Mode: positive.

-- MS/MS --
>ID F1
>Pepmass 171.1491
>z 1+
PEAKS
55.0548 : 8.6 = C4H7+
67.0545 : 2.3
72.0447 : 72.6 = C3H6NO+ loss of C6H13N
83.0858 : 21.0 = C6H11+ loss of C3H8N2O
88.9527 : 1.7
89.0710 : 97.4 = C3H9N2O+ loss of C6H10
89.9398 : 9.0
92.0493 : 2.5
93.0575 : 4.3
93.0699 : 7.5 = C7H9+ loss of C2H10N2O
107.9505 : 6.8
111.0803 : 2.4
125.9610 : 7.9
128.9510 : 4.0
129.0703 : 2.4
129.9519 : 2.5
130.9665 : 22.4
139.0749 : 1.6
143.0855 : 1.7
147.9628 : 2.1
148.9771 : 42.2
171.1494 : 100.0 = precursor
ID: [M+H]+ of C9H18N2O; a weak lead is 3-Cyclohexyl-1,1-dimethylurea, CN(C)C(=O)NC1CCCCC1 or something close to it. Retention time: 6.4 min.
Ranked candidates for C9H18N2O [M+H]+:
3-Cyclohexyl-1,1-dimethylurea, CN(C)C(=O)NC1CCCCC1, p=0.35
other, p=0.65

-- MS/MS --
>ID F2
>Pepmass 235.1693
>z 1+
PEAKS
57.0704 : 15.1 = C4H9+
60.9470 : 2.3
79.0542 : 4.3 = C6H7+
93.0700 : 10.7 = C7H9+
95.0859 : 3.8 = C7H11+
107.0856 : 6.3 = C8H11+
119.0855 : 3.4 = C9H11+
121.1012 : 5.9 = C9H13+
179.1062 : 28.6 = C11H15O2+ loss of C4H8
184.8560 : 3.1
213.0123 : 3.7
235.1695 : 100.0 = precursor
ID: [M+H]+ of C15H22O2, probably 3,5-Ditert-butyl-4-hydroxybenzaldehyde, CC(C)(C)c1cc(C=O)cc(C(C)(C)C)c1O. Retention time: 6.2 min.
Ranked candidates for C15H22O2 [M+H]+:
3,5-Ditert-butyl-4-hydroxybenzaldehyde, CC(C)(C)c1cc(C=O)cc(C(C)(C)C)c1O, p=0.74
3,5-Di-tert-butylsalicylaldehyde, CC(C)(C)c1cc(C=O)c(O)c(C(C)(C)C)c1, p=0.08
3,5-Di-tert-butylbenzoic acid, CC(C)(C)c1cc(C(=O)O)cc(C(C)(C)C)c1, p=0.07
other, p=0.11

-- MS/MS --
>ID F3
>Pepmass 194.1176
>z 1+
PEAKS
58.0656 : 23.1 = C3H8N+
67.0545 : 1.1
81.0335 : 2.0
81.0701 : 2.1
93.0701 : 0.7
107.0492 : 4.3 = C7H7O+ loss of C4H9NO
111.9684 : 0.8
119.0855 : 1.1
130.9660 : 0.9
135.0441 : 69.2 = C8H7O2+ loss of C3H9N
135.1168 : 0.8
136.0476 : 2.1
148.9769 : 2.3
149.0596 : 0.7
194.1177 : 100.0 = precursor
ID: [M]+ of C11H16NO2; best candidate, uncertain: (4-carboxyphenyl)methyl-trimethylazanium, C[N+](C)(C)Cc1ccc(C(=O)O)cc1. Retention time: 6.3 min.
Ranked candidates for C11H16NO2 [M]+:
(4-carboxyphenyl)methyl-trimethylazanium, C[N+](C)(C)Cc1ccc(C(=O)O)cc1, p=0.57
(3-carboxyphenyl)methyl-trimethylazanium, C[N+](C)(C)Cc1cccc(C(=O)O)c1, p=0.06
other, p=0.37

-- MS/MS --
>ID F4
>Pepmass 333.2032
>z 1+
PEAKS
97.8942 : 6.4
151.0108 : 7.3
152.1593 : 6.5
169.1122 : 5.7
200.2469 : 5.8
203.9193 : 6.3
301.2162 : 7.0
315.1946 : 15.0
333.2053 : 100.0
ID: The ion is C18H30NaO4+. This scan alone may not settle the call. Retention time: 6.4 min.

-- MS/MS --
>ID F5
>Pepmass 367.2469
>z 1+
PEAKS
55.0184 : 9.5 = C3H3O+
57.0339 : 5.3 = C3H5O+
67.0546 : 16.2 = C5H7+
69.0701 : 6.9 = C5H9+
71.0858 : 9.0 = C5H11+
79.0545 : 6.8 = C6H7+
81.0701 : 21.4 = C6H9+
91.0542 : 9.8 = C7H7+
93.0698 : 5.7 = C7H9+
95.0858 : 9.5 = C7H11+
97.1013 : 9.2 = C7H13+
99.0803 : 15.8 = C6H11O+
107.0857 : 8.9 = C8H11+
109.1014 : 7.6 = C8H13+
119.0857 : 6.6 = C9H11+
125.0964 : 21.7 = C8H13O+
133.1012 : 17.6 = C10H13+
135.1174 : 7.0 = C10H15+
163.1123 : 6.6 = C11H15O+
293.2100 : 39.4
308.2588 : 23.8
367.2462 : 100.0 = precursor
ID: The ion is C21H35O5+. Retention time: 6.3 min.

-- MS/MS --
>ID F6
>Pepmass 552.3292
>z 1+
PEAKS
57.0339 : 7.6 = C3H5O+
71.0494 : 11.9 = C4H7O+
79.0546 : 7.4 = C6H7+
87.0441 : 62.6 = C4H7O2+
95.0853 : 10.7 = C7H11+
99.0440 : 9.6 = C5H7O2+
115.0390 : 65.2 = C5H7O3+
184.0743 : 6.9 = C5H15NO4P+
189.0756 : 85.3 = C8H13O5+
228.0780 : 6.3 = C10H15NO3P+
266.2838 : 86.1 = C18H36N+
364.2608 : 100.0 = C18H39NO4P+
365.2639 : 9.6
411.3121 : 9.5 = C24H43O5+
545.1615 : 6.8
ID: Best ion formula, uncertain: C26H51NO9P+. Retention time: 6.4 min.

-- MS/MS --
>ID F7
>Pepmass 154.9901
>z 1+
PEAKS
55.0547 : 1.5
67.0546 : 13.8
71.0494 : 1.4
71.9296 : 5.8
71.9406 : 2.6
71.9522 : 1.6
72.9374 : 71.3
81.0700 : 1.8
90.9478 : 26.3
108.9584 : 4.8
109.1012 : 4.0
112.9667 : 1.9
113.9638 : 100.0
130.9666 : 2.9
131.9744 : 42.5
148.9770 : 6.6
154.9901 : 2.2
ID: Reads as inorganic or metal-containing ion. Retention time: 6.5 min.

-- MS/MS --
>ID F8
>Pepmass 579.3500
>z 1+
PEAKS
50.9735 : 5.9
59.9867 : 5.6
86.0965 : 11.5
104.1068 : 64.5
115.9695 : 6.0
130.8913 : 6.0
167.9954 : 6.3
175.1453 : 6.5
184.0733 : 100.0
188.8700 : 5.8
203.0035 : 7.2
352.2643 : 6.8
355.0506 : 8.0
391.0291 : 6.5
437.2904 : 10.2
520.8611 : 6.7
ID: Fragments with one fitting formula: 104.1068 C5H14NO+, 86.0965 C5H12N+. Possible markers: 104.1068 (choline). Retention time: 6.3 min.

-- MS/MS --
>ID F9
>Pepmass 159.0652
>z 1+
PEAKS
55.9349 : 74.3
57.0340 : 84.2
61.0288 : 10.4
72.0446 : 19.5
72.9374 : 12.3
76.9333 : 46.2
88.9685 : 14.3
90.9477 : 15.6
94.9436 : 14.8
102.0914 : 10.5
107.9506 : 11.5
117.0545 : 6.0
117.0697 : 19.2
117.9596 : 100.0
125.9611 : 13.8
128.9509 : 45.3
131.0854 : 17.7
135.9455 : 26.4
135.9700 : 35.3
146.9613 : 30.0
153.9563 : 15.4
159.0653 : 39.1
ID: Ion C7H11O4+, likely [M+H]+ of C7H10O4; structure open. Retention time: 6.2 min.

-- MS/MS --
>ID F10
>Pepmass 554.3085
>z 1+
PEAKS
57.0703 : 28.8 = C4H9+
71.0855 : 23.1 = C5H11+
81.0702 : 11.4 = C6H9+
84.9874 : 6.7
85.1011 : 10.9 = C6H13+
94.9199 : 6.8
95.0856 : 16.0 = C7H11+
97.1017 : 11.0 = C7H13+
101.0236 : 10.9 = C4H5O3+
142.0259 : 53.7 = C2H9NO4P+
175.0602 : 38.9 = C7H11O5+
250.8510 : 7.3
257.2458 : 6.8
313.2731 : 48.2 = C19H37O3+
386.9623 : 6.8
394.8049 : 7.1
413.2905 : 100.0 = C23H41O6+
422.9218 : 7.6
513.6854 : 7.4
ID: Probably PE 20:1;O2, C25H48NO10P, as [M+H]+. Retention time: 6.3 min.

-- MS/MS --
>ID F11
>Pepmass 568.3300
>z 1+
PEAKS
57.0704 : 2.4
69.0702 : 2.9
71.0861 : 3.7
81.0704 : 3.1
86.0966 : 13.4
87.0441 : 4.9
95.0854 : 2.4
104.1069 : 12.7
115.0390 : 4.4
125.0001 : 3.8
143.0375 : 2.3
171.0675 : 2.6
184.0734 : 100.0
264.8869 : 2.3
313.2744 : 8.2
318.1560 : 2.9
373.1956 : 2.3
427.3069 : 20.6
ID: Fragments with one fitting formula: 104.1069 C5H14NO+, 86.0966 C5H12N+. Retention time: 6.3 min.

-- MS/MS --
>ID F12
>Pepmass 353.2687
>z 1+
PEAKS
57.0340 : 24.3 = C3H5O+
57.0704 : 32.9 = C4H9+
67.0546 : 66.6 = C5H7+
69.0702 : 61.7 = C5H9+
71.0858 : 40.7 = C5H11+
79.0544 : 32.7 = C6H7+
81.0701 : 100.0 = C6H9+
83.0857 : 51.8 = C6H11+
93.0700 : 51.5 = C7H9+
95.0855 : 92.4 = C7H11+
97.1011 : 24.3 = C7H13+
107.0856 : 43.4 = C8H11+
109.1013 : 57.2 = C8H13+
121.1013 : 51.3 = C9H13+
135.1168 : 48.3 = C10H15+
153.1275 : 48.0 = C10H17O+
169.1588 : 24.2 = C11H21O+
183.1382 : 50.4 = C11H19O2+
251.2369 : 28.7 = C17H31O+
261.2216 : 38.1 = C18H29O+ loss of C3H8O3
279.2323 : 32.1 = C18H31O2+ loss of C3H6O2
353.2686 : 54.0 = precursor
ID: Tentatively the lipid MG 18:3 (C21H36O4, [M+H]+). Retention time: 6.4 min.

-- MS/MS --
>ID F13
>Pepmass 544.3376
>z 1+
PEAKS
58.9113 : 1.6
60.0811 : 2.6
69.0704 : 1.9
81.0701 : 2.5
83.0860 : 2.3
86.0965 : 34.4 = C5H12N+
104.1071 : 100.0 = C5H14NO+
124.9998 : 4.3
146.9818 : 29.0 = C2H5NaO4P+
153.1680 : 2.4
162.1192 : 1.8
171.0752 : 2.0
184.0734 : 83.4
185.0768 : 2.3
214.8473 : 2.1
309.9405 : 2.2
339.2908 : 9.1 = C21H39O3+
485.2621 : 33.9
542.5181 : 2.2
544.3408 : 13.5 = precursor
ID: Ion C26H52NNaO7P+, likely [M+Na]+ of C26H52NO7P; structure open. Retention time: 6.4 min.

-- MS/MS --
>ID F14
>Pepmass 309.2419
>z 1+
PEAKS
67.0546 : 24.9 = C5H7+
69.0703 : 18.1 = C5H9+
71.0858 : 17.9 = C5H11+
79.0544 : 18.3 = C6H7+
81.0701 : 31.5 = C6H9+
83.0858 : 13.8 = C6H11+
93.0700 : 30.8 = C7H9+
95.0492 : 24.9 = C6H7O+
95.0856 : 24.9 = C7H11+
97.1013 : 14.5 = C7H13+
99.0805 : 15.4 = C6H11O+
105.0700 : 14.9 = C8H9+
107.0856 : 22.7 = C8H11+
109.1013 : 17.7 = C8H13+
121.1013 : 18.8 = C9H13+
125.0961 : 15.2 = C8H13O+
133.1013 : 15.3 = C10H13+
135.1168 : 16.1 = C10H15+
147.1169 : 18.0 = C11H15+
161.1327 : 14.9 = C12H17+
277.2161 : 100.0 = C18H29O2+ loss of CH4O
309.2424 : 26.6 = precursor
ID: Probably FA 18:3;O methyl ester, C19H32O3, as [M+H]+. Retention time: 6.5 min.

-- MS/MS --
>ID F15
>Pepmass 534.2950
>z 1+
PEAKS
86.0966 : 11.9 = C5H12N+
104.1071 : 100.0 = C5H14NO+
126.1169 : 6.5
181.0832 : 4.8
213.9563 : 20.9
269.9854 : 5.3
283.9921 : 4.7
396.4838 : 5.3
402.6619 : 5.8
467.3857 : 5.7
ID: Probably LPC 16:0 or its isomer PC O-16:0, C24H50NO7P, as [M+K]+. This scan alone may not settle the call. Retention time: 6.2 min.

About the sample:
Source: Mus musculus
MS platform: Q Exactive
Run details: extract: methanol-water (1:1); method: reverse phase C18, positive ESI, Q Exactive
Study: ABX 3D Mouse Plates 1-16
Accession: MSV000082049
